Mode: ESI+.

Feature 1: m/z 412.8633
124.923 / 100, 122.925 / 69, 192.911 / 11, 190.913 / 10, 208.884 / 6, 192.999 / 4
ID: Likely inorganic or metal-containing ion. (p = 0.65). Eluted at 36 s.

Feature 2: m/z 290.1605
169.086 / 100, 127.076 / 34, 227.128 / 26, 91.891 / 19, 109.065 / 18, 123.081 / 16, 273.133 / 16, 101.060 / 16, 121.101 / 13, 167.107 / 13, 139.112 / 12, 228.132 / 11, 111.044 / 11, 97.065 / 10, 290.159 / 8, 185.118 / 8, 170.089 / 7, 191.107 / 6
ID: Losses from the precursor: NH3 to 273.133. Ion C13H24NO6+, likely [M+NH4]+ of C13H20O6; structure open. (p = 0.90). Eluted at 206 s.
Ranked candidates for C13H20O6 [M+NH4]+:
6,8-dioxotridecanedioic acid, O=C(O)CCCCC(=O)CC(=O)CCCCC(=O)O: 5%
CCC1CC(=O)OC(C)CC(=O)OC(C)CC(=O)O1: 3%
CC(C)(CC(=O)CC(=O)CC(C)(C)C(=O)O)C(=O)O (in silico): 3%
other: 89%

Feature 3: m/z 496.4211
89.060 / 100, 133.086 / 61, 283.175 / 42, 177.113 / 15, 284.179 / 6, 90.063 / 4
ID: [M+NH4]+ of C26H54O7; a weak lead is 3,6,9,12,15,18-Hexaoxadotriacontan-1-ol, CCCCCCCCCCCCCCOCCOCCOCCOCCOCCOCCO or something close to it. Likely class: Organooxygen compounds. (p = 0.56). Eluted at 452 s.
Ranked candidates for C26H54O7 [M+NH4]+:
3,6,9,12,15,18-Hexaoxadotriacontan-1-ol, CCCCCCCCCCCCCCOCCOCCOCCOCCOCCOCCO: 56%
other: 44%

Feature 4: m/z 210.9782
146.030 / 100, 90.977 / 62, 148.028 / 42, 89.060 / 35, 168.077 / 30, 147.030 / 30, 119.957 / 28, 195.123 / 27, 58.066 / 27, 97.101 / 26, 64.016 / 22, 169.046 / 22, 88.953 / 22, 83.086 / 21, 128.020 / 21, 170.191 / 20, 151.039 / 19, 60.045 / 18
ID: No confident formula. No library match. Eluted at 581 s.

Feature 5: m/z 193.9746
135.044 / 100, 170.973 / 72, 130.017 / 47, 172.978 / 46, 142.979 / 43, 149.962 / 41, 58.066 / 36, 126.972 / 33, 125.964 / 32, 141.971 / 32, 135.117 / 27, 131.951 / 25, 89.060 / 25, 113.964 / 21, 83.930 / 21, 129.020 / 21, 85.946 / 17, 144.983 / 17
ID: Likely inorganic or metal-containing ion. (p = 0.65). Eluted at 598 s.

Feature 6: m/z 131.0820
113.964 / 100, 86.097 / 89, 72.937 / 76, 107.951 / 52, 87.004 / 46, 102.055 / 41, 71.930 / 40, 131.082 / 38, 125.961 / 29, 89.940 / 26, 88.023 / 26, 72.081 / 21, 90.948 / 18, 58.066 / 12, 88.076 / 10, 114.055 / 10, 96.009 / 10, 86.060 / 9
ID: Composition C5H11N2O2+; not identified further. Much of the strong signal is not assigned to this ion. Eluted at 644 s.

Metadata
Sample origin: Rattus norvegicus
Instrument: Q Exactive
Sample metadata: sex: female
Project: Nicotine Feeding Response Metabolomics
